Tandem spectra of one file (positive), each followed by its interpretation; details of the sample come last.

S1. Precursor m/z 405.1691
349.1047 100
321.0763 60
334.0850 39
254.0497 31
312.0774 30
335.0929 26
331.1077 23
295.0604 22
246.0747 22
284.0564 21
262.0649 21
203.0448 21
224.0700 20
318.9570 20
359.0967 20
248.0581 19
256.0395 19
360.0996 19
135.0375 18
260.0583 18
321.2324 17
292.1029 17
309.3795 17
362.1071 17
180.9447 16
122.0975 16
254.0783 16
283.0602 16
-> Best ion formula, uncertain: C25H25O5+. Some main peaks are unassigned, so the spectrum may be mixed. RT 410 s.

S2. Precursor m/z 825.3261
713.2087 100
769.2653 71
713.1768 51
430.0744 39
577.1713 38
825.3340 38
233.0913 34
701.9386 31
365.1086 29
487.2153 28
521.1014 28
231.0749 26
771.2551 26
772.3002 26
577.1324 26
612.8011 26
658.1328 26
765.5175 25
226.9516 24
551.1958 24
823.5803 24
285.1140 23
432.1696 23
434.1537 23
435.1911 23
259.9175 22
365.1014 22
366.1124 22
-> Precursor loses C4H8 to 769.2653. No confident formula. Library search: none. RT 411 s.

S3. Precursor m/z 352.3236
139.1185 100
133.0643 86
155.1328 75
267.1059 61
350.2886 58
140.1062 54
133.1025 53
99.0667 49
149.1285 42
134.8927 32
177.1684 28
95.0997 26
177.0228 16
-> Best ion formula, uncertain: C22H42NO2+. This scan alone may not settle the call. Some main peaks are unassigned, so the spectrum may be mixed. RT 414 s.

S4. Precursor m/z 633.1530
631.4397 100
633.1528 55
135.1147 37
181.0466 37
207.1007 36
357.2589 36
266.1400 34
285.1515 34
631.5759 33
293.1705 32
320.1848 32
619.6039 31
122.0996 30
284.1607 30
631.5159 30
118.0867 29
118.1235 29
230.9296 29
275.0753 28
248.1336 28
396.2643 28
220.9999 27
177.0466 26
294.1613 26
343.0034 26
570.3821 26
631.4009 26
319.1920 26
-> By mass alone: 118.1235 C6H16NO+, 118.0867 C5H12NO2+. No confident formula. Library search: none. RT 473 s.

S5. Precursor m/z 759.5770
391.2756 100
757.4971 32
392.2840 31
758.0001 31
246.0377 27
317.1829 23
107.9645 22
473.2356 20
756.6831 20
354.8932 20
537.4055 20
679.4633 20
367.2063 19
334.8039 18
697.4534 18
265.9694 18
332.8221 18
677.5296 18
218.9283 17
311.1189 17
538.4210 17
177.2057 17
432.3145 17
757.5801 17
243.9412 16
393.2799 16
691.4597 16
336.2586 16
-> Best ion formula, uncertain: C44H80NaO8+. This scan alone may not settle the call. Some main peaks are unassigned, so the spectrum may be mixed. RT 490 s.

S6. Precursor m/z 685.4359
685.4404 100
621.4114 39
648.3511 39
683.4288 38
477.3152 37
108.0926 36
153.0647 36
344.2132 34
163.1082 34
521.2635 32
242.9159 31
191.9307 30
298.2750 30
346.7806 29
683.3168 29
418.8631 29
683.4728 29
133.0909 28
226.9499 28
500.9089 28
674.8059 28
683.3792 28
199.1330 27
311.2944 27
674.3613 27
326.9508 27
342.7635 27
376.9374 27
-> Best ion formula, uncertain: C42H63NaO4P+. Another ion of the same compound would help confirm this. Some main peaks are unassigned, so the spectrum may be mixed. RT 491 s.

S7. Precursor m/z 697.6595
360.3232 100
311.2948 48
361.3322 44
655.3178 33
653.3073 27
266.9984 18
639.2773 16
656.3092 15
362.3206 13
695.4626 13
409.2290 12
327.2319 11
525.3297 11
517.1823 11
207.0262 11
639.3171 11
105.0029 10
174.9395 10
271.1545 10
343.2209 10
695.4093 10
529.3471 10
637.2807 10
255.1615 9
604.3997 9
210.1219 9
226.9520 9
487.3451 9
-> The ion is C44H86N2NaO2+. Another ion of the same compound would help confirm this. RT 501 s.

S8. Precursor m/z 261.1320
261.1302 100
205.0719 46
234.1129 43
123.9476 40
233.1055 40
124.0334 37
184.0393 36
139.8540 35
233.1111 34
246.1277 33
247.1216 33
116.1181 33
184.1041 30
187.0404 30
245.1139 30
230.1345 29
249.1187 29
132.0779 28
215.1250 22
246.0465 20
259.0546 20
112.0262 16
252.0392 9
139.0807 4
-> Precursor loses C4H8 to 205.0719. By mass alone: 116.1181 C5H14N3+. No confident formula. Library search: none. RT 511 s.

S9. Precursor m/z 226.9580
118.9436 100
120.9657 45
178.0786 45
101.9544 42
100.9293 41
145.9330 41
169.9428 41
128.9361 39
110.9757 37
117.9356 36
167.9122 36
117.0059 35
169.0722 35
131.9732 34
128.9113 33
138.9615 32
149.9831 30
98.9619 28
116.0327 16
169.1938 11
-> No confident formula. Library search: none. RT 572 s.

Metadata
Mass spectrometer: maXis
Study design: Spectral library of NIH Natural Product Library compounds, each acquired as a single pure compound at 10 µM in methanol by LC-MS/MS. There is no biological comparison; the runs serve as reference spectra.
Run details: material: natural product library compound MLS001076861; method: Bruker maXis qTOF, positive ESI, C18 reversed phase LC-MS/MS; run type: standard
Title: NIH Natural Products Library
MassIVE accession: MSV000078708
